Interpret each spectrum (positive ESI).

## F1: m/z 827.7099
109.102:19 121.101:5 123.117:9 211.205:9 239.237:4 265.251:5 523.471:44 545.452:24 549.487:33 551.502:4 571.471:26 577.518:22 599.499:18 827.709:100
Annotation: Small ions: 123.117 C9H15+, 121.101 C9H13+, 109.102 C8H13+. No confident formula. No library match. Retention time: 541 s.

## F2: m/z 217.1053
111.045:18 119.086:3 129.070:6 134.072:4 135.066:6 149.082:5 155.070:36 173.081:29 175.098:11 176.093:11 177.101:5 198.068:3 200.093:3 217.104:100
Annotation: Small ions: 129.070 C10H9+, 119.086 C9H11+. No confident formula. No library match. Retention time: 519 s.

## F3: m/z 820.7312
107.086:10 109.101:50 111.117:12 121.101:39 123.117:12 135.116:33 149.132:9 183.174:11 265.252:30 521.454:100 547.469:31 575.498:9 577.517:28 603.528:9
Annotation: Small ions: 149.132 C11H17+, 135.116 C10H15+, 123.117 C9H15+, 121.101 C9H13+, 111.117 C8H15+, 109.101 C8H13+, 107.086 C8H11+. No confident formula. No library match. Retention time: 644 s.

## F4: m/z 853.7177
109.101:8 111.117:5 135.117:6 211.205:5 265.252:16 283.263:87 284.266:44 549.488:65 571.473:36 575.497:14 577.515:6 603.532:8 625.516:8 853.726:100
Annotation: Small ions: 135.117 C10H15+, 111.117 C8H15+, 109.101 C8H13+. No confident formula. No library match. Retention time: 532 s.

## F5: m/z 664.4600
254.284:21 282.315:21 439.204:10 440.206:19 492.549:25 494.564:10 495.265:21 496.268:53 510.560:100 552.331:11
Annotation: Best ion formula, uncertain: C42H64O4P+. What was isolated is the M+1 isotope of that ion. Retention time: 532 s.

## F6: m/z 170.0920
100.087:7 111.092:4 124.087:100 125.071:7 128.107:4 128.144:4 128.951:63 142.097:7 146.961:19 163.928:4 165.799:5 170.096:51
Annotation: Small ions: 142.097 C6H12N3O+, 125.071 C6H9N2O+. No confident formula. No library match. Retention time: 662 s.

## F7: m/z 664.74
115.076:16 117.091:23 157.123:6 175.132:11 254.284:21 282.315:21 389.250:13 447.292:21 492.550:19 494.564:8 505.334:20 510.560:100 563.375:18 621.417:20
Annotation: Small ions: 157.123 C9H17O2+, 117.091 C6H13O2+, 115.076 C6H11O2+. No confident formula. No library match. Retention time: 522 s.

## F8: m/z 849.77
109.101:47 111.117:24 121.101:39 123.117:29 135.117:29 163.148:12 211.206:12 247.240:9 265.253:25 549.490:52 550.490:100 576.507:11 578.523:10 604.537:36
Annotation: Small ions: 163.148 C12H19+, 135.117 C10H15+, 123.117 C9H15+, 121.101 C9H13+, 111.117 C8H15+, 109.101 C8H13+. No confident formula. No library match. Retention time: 531 s.

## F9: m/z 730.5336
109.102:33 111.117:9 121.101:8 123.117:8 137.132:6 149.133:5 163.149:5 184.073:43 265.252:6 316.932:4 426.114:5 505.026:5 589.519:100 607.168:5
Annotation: Small ions: 149.133 C11H17+, 137.132 C10H17+, 123.117 C9H15+, 121.101 C9H13+, 111.117 C8H15+, 109.102 C8H13+. No confident formula. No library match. Retention time: 693 s.

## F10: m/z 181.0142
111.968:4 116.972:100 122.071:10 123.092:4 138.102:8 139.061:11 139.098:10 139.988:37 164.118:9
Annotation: Reads as inorganic or metal-containing ion. Confidence 0.80. Retention time: 652 s.

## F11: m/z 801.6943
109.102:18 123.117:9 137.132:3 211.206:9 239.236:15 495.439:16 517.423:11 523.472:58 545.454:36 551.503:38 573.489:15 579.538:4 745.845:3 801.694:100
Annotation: Small ions: 137.132 C10H17+, 123.117 C9H15+, 109.102 C8H13+. No confident formula. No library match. Retention time: 556 s.

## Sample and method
Organisms in the study include: Homo sapiens, Felis catus
MS platform: qExactive
Study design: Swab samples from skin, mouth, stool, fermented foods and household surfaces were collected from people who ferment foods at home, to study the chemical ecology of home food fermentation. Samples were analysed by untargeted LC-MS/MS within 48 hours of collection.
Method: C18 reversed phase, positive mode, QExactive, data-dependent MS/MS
Extract: 70% methanol swab extract
Project: Fermentation Festival Samples GNPS
